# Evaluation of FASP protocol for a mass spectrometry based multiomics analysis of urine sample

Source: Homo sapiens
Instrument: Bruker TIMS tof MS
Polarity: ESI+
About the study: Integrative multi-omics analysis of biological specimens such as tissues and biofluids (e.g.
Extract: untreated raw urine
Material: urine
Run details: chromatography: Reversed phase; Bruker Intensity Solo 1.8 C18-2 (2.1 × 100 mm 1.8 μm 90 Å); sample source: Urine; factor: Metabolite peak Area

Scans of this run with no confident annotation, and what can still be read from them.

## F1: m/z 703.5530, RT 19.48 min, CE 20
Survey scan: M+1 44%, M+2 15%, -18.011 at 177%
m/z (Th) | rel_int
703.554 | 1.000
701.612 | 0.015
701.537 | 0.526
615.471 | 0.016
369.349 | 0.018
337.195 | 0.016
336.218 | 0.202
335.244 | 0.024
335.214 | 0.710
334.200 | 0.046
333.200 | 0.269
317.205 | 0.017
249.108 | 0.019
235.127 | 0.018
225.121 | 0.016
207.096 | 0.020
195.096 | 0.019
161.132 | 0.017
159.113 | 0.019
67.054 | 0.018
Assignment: Ion formula probably C45H76NaO4+. A better scan would help confirm this. (p = 0.74).
Peak assignments: 333.200 = C18H30NaO4+ | 335.214 = C18H32NaO4+ | 703.554 = C45H76NaO4+ (precursor)

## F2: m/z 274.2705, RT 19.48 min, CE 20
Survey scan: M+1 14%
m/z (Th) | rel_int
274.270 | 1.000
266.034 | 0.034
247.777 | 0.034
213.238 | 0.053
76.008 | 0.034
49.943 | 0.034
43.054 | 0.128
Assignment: Ion formula C16H36NO2+; adduct and structure open. A better scan would help confirm this.

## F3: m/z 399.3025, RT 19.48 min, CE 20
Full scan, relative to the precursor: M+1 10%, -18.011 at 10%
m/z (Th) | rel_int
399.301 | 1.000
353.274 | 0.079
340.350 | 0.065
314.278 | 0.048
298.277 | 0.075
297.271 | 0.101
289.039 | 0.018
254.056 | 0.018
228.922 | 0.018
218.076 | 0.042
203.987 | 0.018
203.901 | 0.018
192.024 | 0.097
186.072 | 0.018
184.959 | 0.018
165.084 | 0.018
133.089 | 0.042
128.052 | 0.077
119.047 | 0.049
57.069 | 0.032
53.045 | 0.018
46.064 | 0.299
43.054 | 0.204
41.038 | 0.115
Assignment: Fragments with one fitting formula: 57.069 C4H9+, 46.064 C2H8N+, 43.054 C3H7+, 41.038 C3H5+.

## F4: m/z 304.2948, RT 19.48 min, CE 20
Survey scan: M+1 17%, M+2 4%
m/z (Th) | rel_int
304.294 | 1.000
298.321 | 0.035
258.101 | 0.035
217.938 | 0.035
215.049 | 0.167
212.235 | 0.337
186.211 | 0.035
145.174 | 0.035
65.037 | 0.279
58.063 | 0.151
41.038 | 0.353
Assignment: Ranked ion formulas (unconfirmed): C16H38N3O2+ 0.32; C21H38N+ 0.18. Fragments with one fitting formula: 58.063 C3H8N+, 41.038 C3H5+.

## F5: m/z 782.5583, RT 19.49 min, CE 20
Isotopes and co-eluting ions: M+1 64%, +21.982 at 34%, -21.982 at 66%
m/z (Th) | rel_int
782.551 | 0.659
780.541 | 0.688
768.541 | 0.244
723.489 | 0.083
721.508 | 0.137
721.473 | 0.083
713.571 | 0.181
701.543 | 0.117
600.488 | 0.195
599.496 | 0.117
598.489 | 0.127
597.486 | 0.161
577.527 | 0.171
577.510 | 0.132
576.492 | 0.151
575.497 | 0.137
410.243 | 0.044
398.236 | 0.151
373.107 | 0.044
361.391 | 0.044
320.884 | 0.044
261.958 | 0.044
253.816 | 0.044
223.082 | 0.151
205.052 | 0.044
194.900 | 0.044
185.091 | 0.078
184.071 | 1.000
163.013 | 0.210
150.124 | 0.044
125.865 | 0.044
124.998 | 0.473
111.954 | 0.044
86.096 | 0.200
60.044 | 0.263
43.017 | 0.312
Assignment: Fragments with one fitting formula: 86.096 C5H12N+, 60.044 C2H6NO+, 43.017 C2H3O+.

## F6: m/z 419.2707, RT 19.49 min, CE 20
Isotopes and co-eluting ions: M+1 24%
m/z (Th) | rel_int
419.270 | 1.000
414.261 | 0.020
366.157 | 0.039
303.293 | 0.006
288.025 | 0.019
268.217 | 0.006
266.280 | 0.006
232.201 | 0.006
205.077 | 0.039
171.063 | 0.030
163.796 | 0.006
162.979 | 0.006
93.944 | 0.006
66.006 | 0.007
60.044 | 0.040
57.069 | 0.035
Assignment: Fragments with one fitting formula: 60.044 C2H6NO+, 57.069 C4H9+.

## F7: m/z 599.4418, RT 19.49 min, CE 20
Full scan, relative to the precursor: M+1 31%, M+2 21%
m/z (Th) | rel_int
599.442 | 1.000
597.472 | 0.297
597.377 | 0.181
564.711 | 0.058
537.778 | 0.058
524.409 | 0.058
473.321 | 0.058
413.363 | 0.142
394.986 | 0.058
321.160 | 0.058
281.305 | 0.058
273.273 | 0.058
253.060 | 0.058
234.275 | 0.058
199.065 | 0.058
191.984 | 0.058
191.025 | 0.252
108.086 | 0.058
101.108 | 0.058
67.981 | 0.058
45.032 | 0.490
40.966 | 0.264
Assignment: Neutral losses: C2H5NO2 to 524.409. Fragments with one fitting formula: 101.108 C5H13N2+, 45.032 C2H5O+.

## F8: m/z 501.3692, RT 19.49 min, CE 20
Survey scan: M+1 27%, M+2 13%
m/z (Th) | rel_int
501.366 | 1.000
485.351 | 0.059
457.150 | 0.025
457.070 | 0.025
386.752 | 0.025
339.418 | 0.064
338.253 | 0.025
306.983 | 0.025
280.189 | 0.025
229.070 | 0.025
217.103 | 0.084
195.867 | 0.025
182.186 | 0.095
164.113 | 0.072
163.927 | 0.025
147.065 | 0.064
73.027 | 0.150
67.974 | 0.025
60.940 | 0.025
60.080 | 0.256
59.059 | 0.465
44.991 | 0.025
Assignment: Ranked ion formulas (unconfirmed): C27H53N2O4S+ 0.15. Fragments with one fitting formula: 73.027 C3H5O2+, 60.080 C3H10N+, 59.059 C2H7N2+.

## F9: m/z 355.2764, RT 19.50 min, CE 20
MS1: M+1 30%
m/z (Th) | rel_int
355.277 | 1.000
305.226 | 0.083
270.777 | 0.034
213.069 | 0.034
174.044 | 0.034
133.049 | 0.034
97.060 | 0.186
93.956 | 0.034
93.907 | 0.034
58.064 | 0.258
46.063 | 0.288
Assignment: Fragments with one fitting formula: 58.064 C3H8N+, 46.063 C2H8N+.

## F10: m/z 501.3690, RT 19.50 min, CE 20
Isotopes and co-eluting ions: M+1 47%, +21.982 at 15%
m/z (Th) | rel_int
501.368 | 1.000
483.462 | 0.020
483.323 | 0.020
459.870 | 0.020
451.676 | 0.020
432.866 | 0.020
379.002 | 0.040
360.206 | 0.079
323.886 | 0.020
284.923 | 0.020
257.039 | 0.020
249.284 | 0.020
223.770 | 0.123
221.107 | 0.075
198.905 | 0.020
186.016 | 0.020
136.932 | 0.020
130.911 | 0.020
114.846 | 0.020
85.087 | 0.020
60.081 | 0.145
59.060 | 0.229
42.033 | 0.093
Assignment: Fragments with one fitting formula: 60.081 C3H10N+, 59.060 C2H7N2+, 42.033 C2H4N+.

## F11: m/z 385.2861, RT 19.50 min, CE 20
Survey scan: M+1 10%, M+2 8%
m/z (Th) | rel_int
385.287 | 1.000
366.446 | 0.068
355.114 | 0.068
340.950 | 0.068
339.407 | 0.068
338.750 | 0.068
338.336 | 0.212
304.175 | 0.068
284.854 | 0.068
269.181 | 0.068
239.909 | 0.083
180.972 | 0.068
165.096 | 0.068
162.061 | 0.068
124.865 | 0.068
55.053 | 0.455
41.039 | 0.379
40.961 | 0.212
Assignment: Fragments with one fitting formula: 55.053 C4H7+, 41.039 C3H5+.

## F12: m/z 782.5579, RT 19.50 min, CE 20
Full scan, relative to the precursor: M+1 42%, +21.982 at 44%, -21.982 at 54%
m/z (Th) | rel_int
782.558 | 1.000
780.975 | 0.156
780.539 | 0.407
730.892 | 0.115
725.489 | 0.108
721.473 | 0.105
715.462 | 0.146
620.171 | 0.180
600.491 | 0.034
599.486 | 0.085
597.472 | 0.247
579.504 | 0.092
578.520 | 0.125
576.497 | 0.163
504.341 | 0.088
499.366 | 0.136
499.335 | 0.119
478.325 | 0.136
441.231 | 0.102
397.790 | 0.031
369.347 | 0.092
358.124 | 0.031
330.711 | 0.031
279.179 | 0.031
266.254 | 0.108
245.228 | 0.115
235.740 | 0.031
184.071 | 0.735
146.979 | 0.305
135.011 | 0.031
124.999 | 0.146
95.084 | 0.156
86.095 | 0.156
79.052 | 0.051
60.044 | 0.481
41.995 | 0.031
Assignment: Ion formula C42H82NNaO8P+; adduct and structure open. A better scan would help confirm this. (p = 0.96).
Peak assignments: 60.044 = C2H6NO+ | 86.095 = C5H12N+ | 499.335 = C24H52O8P+ | 782.558 = C42H82NNaO8P+ (precursor)

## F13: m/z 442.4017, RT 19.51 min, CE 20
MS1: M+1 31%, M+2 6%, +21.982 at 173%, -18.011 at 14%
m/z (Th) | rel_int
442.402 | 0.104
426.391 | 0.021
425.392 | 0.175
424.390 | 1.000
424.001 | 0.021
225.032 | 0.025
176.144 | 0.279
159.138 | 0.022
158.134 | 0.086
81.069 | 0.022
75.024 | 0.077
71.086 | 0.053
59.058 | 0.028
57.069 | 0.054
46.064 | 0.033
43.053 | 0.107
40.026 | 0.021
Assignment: Ranked ion formulas (unconfirmed): C30H52NO+ 0.89. If right, neutral C30H51NO, [M+H]+. Under C30H52NO+: peaks explained: 424.390 C30H50N+, 176.144 C12H18N+, 71.086 C5H11+, 57.069 C4H9+, 43.053 C3H7+. Neutral losses: H2O to 424.390.

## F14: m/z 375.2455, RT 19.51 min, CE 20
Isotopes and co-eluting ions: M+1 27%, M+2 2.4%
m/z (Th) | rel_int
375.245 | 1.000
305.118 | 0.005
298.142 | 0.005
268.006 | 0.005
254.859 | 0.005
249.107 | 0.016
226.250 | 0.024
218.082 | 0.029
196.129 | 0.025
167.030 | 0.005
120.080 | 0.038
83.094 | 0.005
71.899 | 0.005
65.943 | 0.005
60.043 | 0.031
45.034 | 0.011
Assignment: Fragments with one fitting formula: 60.043 C2H6NO+, 45.034 C2H5O+.

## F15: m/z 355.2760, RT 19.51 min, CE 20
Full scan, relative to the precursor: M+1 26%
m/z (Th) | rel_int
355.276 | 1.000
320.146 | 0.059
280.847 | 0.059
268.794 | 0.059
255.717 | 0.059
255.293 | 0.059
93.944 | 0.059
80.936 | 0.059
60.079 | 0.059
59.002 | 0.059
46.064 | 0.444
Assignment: Ranked ion formulas (unconfirmed): C20H39N2OS+ 0.16. Fragments with one fitting formula: 60.079 C3H10N+, 46.064 C2H8N+.
